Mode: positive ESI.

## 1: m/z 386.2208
130.086(143);143.083(140);143.118(999) <C7H15N2O+ (piece *CN1CCN(CCO)CC1)>;144.115(111);171.081(227) <C12H11O+>;171.113(143);188.104(163) <C10H15NNaO+>;228.098(187);246.178(127);299.156(122) <C21H19N2+ (C2H10NNaO lost)>;327.077(179);328.158(169);356.149(163);356.194(130)
Result: Likely Opipramol, OCCN1CCN(CCCN2c3ccccc3C=Cc3ccccc32)CC1 (C23H29N3O, [M+Na]+). Elutes at 52 s.
Candidates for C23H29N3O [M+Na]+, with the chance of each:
Opipramol, OCCN1CCN(CCCN2c3ccccc3C=Cc3ccccc32)CC1 80%
other 20%

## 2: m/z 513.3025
127.087(234) <C6H11N2O+>;141.104(505) <C7H13N2O+>;155.082(828) <C7H11N2O2+>;169.099(639) <C8H13N2O2+>;189.126(242) <C13H17O+>;198.124(252) <C9H16N3O2+>;226.120(999) <C10H16N3O3+>;254.151(560) <C12H20N3O3+>;260.161(212) <C11H22N3O4+>;283.140(272) <C12H19N4O4+>;297.189(319);357.212(932);414.230(387);513.302(169) <C23H41N6O7+ precursor>
Result: C23H41N6O7+; most likely C23H40N6O7 as [M+H]+. No structure assigned. A better scan would help confirm this. Elutes at 170 s.

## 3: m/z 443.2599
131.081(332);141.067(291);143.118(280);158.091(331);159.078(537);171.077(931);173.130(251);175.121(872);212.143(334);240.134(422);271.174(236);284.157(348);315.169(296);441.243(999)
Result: Formula: undetermined. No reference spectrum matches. Elutes at 183 s.

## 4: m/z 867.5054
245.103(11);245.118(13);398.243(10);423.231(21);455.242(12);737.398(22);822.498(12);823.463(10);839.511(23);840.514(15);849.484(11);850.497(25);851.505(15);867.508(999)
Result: Neutral losses: CO to 839.511. Formula: undetermined. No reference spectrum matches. Elutes at 207 s.

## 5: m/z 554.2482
148.002(56);162.020(308);395.253(55);413.221(42);413.266(151);414.269(57);475.333(84);484.253(40);485.262(38);500.204(70) <C25H30N3O8+ (C4H6 lost)>;520.272(42);536.183(49);536.234(195) <C29H34N3O7+ (H2O lost)>;554.247(999) <C29H36N3O8+ precursor>
Result: Best ion formula, uncertain: C29H36N3O8+. A better scan would help confirm this. Elutes at 261 s.

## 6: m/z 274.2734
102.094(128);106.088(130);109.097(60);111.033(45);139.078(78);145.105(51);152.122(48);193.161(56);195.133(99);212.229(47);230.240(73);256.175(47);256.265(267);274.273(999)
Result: The ion is C16H36NO2+. Elutes at 286 s.

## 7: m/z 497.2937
126.023(415);147.118(317) <C11H15+>;159.117(398) <C12H15+>;161.133(298) <C12H17+>;201.164(323) <C15H21+>;208.064(288);213.167(341) <C13H25S+>;215.179(339) <C16H23+>;321.260(368) <C21H37S+>;339.263(627);399.324(938) <C27H43O2+ (H2O4S lost)>;400.324(258);417.338(425) <C27H45O3+ (SO3 lost)>;464.282(999)
Result: The ion is C27H45O6S+. Class: Steroids and steroid derivatives. Elutes at 290 s.

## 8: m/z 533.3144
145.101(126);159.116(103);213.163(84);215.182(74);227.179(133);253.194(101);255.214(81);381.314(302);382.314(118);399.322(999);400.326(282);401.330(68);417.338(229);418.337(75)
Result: The ion is C27H49O8S+. Much of the strong signal is not assigned to this ion. Elutes at 291 s.

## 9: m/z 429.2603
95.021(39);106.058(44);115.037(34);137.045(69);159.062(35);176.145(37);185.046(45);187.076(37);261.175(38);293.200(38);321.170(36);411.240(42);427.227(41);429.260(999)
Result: Best ion formula, uncertain: C24H38NaO5+. A better scan would help confirm this. Elutes at 292 s.

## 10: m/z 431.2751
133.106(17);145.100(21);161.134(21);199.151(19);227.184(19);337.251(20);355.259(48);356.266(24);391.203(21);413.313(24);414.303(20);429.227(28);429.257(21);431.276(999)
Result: Best ion formula, uncertain: C24H40NaO5+. Elutes at 300 s.

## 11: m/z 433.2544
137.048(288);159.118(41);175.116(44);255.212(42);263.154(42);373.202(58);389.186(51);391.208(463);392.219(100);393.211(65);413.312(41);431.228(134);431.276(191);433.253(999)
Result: Neutral losses: C3H6 to 391.208. Fragments with one fitting formula: 159.118 C12H15+. Formula: undetermined. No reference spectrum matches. Elutes at 316 s.

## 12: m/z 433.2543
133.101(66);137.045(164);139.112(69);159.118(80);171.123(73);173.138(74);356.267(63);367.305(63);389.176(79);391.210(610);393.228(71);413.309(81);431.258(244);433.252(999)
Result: Neutral losses: C3H6 to 391.210. Formula: undetermined. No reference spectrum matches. Elutes at 317 s.

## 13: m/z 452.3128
98.984(51) <H4O4P+>;104.108(780) <C5H14NO+>;105.069(18);105.106(58);125.001(274) <C2H6O4P+>;143.011(27);145.102(22);159.074(16);181.025(22);184.031(27);184.074(999);185.076(107);186.086(30);452.313(151) <C22H47NO6P+ precursor>
Result: C22H47NO6P+; most likely C22H46NO6P as [M+H]+. No structure assigned. Elutes at 319 s.

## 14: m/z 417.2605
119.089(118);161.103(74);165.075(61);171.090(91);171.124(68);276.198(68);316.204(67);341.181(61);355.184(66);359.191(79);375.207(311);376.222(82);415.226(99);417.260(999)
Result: Best ion formula, uncertain: C25H37O5+. A better scan would help confirm this. Elutes at 330 s.

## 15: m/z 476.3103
104.107(251) <C5H14NO+>;140.066(18);146.939(17);146.983(82);153.043(17);164.993(18);183.982(17);184.072(84);216.987(19);287.163(20);373.196(36);417.125(38);417.239(999) <C19H39NaO6P+ (C3H9N lost)>;418.240(176)
Result: Probably LPC O-14:0, C22H48NO6P, as [M+Na]+. Elutes at 332 s.

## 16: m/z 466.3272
104.082(38);104.108(475) <C5H14NO+>;121.030(35);125.001(171) <C2H6O4P+>;153.058(39);184.074(999);185.080(50);199.040(36);213.161(34);227.102(48);229.140(33);364.894(42);449.259(57);466.331(138) <C23H49NO6P+ precursor>
Result: A weak lead: LPC O-15:1, C23H48NO6P, [M+H]+. Elutes at 334 s.

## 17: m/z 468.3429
104.074(24);104.107(571) <C5H14NO+>;105.068(21);105.100(32);105.116(38);124.997(212);166.063(26);184.074(999);185.085(31);252.200(18);270.170(21);327.133(18);395.290(20);468.339(239)
Result: A weak lead: LPC O-15:0, C23H50NO6P, [M+H]+. Elutes at 342 s.

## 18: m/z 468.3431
98.984(23);103.056(23);104.108(939) <C5H14NO+>;105.115(80);124.977(29);124.999(266) <C2H6O4P+>;145.058(29);184.073(999) <C5H15NO4P+>;185.034(26);185.073(68);290.226(28);397.263(28);415.266(31);468.341(247) <C23H51NO6P+ precursor>
Result: Probably LPC O-15:0, C23H50NO6P, as [M+H]+. Elutes at 343 s.

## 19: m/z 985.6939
104.108(286) <C5H14NO+>;105.116(22);445.162(33);445.266(541);446.269(92);482.362(47);496.382(22);504.181(28);504.223(33);504.284(190);504.341(999);505.340(247);506.341(33);985.695(34) <C48H104N2NaO12P2+ precursor>
Result: Best ion formula, uncertain: C48H104N2NaO12P2+. Class: Glycerophospholipids. Elutes at 363 s.

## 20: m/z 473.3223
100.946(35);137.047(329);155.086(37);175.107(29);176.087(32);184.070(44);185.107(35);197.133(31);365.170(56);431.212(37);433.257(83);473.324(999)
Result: Best ion formula, uncertain: C27H46NaO5+. A better scan would help confirm this. Elutes at 370 s.

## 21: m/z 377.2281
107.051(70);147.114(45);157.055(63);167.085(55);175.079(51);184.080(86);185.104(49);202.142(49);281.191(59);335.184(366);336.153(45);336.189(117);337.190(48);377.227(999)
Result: Best ion formula, uncertain: C20H34NaO5+. A better scan would help confirm this. Elutes at 377 s.

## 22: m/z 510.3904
104.109(601) <C5H14NO+>;105.106(47);124.998(83) <C2H6O4P+>;128.078(54);147.115(36);167.980(70);184.073(999) <C5H15NO4P+>;185.068(52);185.995(35);369.344(85);387.149(40);451.254(109);508.357(45);510.394(104) <C26H57NO6P+ precursor>
Result: A weak lead: LPC O-18:0, C26H56NO6P, [M+H]+. Elutes at 388 s.

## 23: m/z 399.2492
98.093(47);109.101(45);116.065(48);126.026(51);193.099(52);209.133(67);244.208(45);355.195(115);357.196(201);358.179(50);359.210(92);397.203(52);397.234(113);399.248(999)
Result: Best ion formula, uncertain: C18H40O7P+. A better scan would help confirm this. Elutes at 395 s.

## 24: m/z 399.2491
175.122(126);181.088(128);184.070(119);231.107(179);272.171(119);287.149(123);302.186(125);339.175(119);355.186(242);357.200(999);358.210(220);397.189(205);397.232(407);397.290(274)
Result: Formula: undetermined. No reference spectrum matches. Elutes at 400 s.

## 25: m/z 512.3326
98.984(109) <H4O4P+>;104.108(999) <C5H14NO+>;116.985(56);124.999(349) <C2H6O4P+>;140.071(88) <C7H10NO2+>;155.013(115);168.007(53);173.030(86);184.074(829) <C5H15NO4P+>;185.074(160);186.018(76);327.319(110);425.263(48) <C20H42O7P+ (C4H9NO lost)>;510.397(221)
Result: A weak lead: LPS O-18:0, C24H50NO8P, [M+H]+. Elutes at 401 s.

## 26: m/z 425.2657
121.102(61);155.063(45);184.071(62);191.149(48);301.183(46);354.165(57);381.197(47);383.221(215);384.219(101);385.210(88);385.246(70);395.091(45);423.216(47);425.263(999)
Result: The ion is C20H42O7P+. A better scan would help confirm this. Elutes at 410 s.

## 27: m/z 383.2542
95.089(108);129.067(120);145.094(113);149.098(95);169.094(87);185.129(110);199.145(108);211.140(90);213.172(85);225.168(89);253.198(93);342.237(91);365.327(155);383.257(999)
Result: Best ion formula, uncertain: C25H35O3+. A better scan would help confirm this. Elutes at 418 s.

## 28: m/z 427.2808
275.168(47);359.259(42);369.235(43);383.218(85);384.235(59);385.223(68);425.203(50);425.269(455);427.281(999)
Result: Best ion formula, uncertain: C25H40NaO4+. This ion alone may not settle the call. Elutes at 420 s.

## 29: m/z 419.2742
130.081(28);145.106(24);147.043(21);169.105(21);184.078(22);358.252(30);359.234(37);360.283(37);361.202(26) <C19H30NaO5+ (C4H10 lost)>;377.228(619) <C20H34NaO5+ (C3H6 lost)>;378.176(22);378.211(76);383.329(25);419.273(999) <C23H40NaO5+ precursor>
Result: C23H40NaO5+; most likely C23H40O5 as [M+Na]+. No structure assigned. A better scan would help confirm this. Elutes at 425 s.

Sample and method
Source given for the study: animalia
Acquired on: maXis
Preparation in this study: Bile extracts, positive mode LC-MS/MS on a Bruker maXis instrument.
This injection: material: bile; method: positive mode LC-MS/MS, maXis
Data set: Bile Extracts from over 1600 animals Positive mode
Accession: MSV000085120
